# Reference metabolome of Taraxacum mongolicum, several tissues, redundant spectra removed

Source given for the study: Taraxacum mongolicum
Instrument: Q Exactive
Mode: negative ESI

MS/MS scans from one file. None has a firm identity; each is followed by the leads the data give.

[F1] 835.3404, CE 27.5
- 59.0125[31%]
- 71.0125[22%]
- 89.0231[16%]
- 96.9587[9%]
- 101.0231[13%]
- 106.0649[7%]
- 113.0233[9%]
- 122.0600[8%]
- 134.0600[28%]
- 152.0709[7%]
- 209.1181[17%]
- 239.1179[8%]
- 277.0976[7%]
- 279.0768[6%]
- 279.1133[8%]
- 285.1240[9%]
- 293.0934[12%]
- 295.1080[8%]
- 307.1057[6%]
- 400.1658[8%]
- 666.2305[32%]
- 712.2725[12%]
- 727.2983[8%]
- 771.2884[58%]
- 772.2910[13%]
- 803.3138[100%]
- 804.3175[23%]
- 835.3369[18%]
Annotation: Ion formula probably C42H51N4O14-.
Peak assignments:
  134.0600 C6H6N4-•
  209.1181 C12H17O3-
  293.0934 C17H13N2O3-
  307.1057 C13H15N4O5-
  666.2305 C33H36N3O12-
  712.2725 C35H42N3O13-
  771.2884 C40H43N4O12- loss of C2H8O2
  835.3369 precursor

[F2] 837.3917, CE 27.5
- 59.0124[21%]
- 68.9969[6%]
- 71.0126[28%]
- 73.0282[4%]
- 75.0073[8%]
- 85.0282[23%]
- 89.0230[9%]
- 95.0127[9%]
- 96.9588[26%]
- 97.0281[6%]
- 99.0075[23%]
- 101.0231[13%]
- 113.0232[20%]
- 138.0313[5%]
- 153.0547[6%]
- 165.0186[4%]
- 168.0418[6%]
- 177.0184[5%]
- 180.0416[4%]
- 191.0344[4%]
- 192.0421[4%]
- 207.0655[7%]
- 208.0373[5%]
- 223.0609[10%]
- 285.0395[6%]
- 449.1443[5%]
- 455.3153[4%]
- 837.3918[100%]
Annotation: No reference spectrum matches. Formula: undetermined. Fragments with one fitting formula: 168.0418 C6H6N3O3-, 138.0313 C5H4N3O2-.

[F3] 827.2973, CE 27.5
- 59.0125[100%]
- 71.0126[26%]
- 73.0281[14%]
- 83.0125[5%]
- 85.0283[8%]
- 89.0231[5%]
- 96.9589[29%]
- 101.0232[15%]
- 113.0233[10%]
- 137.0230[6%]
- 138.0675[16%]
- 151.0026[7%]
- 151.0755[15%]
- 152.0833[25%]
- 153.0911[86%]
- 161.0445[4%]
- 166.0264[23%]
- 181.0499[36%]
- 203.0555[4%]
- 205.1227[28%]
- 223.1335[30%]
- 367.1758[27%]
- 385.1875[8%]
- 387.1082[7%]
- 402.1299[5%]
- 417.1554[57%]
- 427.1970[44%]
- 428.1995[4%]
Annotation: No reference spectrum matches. Formula: undetermined. Fragments with one fitting formula: 166.0264 C6H4N3O3-, 152.0833 C7H10N3O-, 138.0675 C6H8N3O-.

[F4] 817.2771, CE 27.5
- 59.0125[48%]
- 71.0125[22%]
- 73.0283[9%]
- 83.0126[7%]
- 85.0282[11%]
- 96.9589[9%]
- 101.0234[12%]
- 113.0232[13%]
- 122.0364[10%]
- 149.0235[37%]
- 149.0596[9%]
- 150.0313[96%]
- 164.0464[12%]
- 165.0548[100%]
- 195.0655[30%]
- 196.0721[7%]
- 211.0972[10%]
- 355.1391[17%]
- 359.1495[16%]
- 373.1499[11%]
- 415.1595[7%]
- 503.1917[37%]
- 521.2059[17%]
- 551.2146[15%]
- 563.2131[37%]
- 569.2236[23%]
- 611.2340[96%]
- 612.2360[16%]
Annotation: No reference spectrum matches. Formula: undetermined. Fragments with one fitting formula: 150.0313 C6H4N3O2-, 122.0364 C5H4N3O-.

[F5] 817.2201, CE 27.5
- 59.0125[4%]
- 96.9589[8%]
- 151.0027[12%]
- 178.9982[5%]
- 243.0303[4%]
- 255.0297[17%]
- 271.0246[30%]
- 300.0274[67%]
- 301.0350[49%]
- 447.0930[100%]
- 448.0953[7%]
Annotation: Likely formula C36H38O18 ([M+CH3COO]-, ion C38H41O20-).
Peak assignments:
  243.0303 C13H7O5-
  300.0274 C15H8O7-•
  447.0930 C21H19O11-

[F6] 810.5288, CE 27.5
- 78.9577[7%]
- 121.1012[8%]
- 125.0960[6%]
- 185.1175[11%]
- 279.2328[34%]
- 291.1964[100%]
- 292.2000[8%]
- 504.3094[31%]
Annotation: Ion formula probably C44H77NO10P-.
Peak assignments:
  279.2328 C18H31O2-
  291.1964 C18H27O3-
  504.3094 C25H47NO7P-

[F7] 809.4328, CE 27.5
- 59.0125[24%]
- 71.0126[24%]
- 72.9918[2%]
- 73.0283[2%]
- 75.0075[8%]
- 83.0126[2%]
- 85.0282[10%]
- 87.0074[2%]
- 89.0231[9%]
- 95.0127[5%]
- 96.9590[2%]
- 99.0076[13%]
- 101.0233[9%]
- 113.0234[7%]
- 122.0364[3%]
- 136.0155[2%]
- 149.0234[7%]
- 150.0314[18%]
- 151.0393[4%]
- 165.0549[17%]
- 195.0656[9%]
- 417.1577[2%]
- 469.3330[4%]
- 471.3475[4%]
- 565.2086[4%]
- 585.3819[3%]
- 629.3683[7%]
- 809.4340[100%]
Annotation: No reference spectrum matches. Formula: undetermined. Fragments with one fitting formula: 150.0314 C6H4N3O2-, 122.0364 C5H4N3O-.

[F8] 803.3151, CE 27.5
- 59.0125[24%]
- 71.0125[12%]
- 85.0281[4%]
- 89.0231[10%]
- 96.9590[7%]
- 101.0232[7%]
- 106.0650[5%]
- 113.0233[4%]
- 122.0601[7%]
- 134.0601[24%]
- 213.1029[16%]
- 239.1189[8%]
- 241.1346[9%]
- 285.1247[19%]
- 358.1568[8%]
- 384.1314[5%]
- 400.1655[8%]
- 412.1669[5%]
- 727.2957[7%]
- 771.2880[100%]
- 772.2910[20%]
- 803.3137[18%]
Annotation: [M-H]- of C41H48N4O13; a weak lead is Ep-PxB-5, C=CC1=C(C)C(=Cc2[nH]c(C3c4[nH]c(Cc5[nH]c(C=O)c(C)c5CCOC5OC(CO)C(O)C(O)C5O)c(C)c4C(=O)C3C(=O)OC)c(CCC(=O)O)c2C)NC1=O or something close to it. Likely class: Tetrapyrroles and derivatives.
Chance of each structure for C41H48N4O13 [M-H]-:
  Ep-PxB-5, C=CC1=C(C)C(=Cc2[nH]c(C3c4[nH]c(Cc5[nH]c(C=O)c(C)c5CCOC5OC(CO)C(O)C(O)C5O)c(C)c4C(=O)C3C(=O)OC)c(CCC(=O)O)c2C)NC1=O: 52%
  something else: 48%
Peak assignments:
  134.0601 C6H6N4-•
  213.1029 C13H13N2O-
  239.1189 C15H15N2O-
  241.1346 C15H17N2O-
  285.1247 C16H17N2O3-
  358.1568 C22H20N3O2-
  384.1314 C17H22NO9-
  412.1669 C25H22N3O3-
  771.2880 C40H43N4O12- loss of CH4O
  803.3137 precursor

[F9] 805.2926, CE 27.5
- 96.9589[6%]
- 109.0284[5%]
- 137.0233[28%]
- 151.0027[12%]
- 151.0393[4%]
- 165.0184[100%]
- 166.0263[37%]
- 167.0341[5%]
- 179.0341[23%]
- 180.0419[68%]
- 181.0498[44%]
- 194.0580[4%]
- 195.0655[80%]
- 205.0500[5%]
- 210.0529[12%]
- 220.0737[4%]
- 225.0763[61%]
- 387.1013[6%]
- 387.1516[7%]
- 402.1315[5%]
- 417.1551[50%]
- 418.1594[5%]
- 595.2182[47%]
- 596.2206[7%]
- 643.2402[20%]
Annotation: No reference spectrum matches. Formula: undetermined. Losses from the precursor: C6H10O5 to 643.2402. Fragments with one fitting formula: 166.0263 C6H4N3O3-.

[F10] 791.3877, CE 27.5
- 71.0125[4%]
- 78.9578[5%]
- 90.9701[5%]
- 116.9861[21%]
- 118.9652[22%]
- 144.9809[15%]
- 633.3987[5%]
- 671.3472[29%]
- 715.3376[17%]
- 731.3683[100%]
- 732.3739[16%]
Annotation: Ion formula probably C42H55N4O11-.
Peak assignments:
  715.3376 C39H47N4O9- loss of C3H8O2
  731.3683 C40H51N4O9- loss of C2H4O2

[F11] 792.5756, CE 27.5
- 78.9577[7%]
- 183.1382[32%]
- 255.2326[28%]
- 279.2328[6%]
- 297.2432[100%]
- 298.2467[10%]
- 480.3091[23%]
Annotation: Ion formula probably C42H83NO10P-.
Peak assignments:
  255.2326 C16H31O2-
  279.2328 C18H31O2-
  297.2432 C18H33O3-

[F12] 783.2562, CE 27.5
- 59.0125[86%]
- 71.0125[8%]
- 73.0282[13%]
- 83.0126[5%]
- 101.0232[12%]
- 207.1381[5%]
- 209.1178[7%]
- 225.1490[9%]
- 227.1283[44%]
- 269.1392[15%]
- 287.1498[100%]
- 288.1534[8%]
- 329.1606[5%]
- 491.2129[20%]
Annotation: Ion formula probably C32H47O22-.

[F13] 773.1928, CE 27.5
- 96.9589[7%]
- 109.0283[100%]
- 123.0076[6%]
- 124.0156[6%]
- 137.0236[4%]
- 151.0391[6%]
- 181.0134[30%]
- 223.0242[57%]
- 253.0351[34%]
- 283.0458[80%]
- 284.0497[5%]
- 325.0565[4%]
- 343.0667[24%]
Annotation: Ion formula probably C34H33N10O8S2-.
Peak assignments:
  109.0283 C4H3N3O-•
  124.0156 C4H2N3O2-

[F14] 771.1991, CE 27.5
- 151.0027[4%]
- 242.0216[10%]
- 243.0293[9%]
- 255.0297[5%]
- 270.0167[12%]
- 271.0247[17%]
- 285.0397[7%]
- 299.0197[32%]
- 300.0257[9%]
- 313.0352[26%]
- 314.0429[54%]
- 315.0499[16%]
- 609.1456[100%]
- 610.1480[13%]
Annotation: Ion formula C33H39O21-; adduct and structure open.

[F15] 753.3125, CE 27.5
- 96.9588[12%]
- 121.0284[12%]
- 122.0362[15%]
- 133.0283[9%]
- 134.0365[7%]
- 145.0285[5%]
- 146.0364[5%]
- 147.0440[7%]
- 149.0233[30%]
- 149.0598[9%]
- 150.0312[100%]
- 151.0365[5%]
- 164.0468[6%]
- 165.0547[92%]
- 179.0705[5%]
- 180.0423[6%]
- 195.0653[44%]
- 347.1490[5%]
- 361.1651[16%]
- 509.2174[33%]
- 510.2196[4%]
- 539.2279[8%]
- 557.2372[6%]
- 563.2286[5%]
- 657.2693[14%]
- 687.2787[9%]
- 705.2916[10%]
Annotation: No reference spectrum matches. Formula: undetermined. Fragments with one fitting formula: 150.0312 C6H4N3O2-, 122.0362 C5H4N3O-.
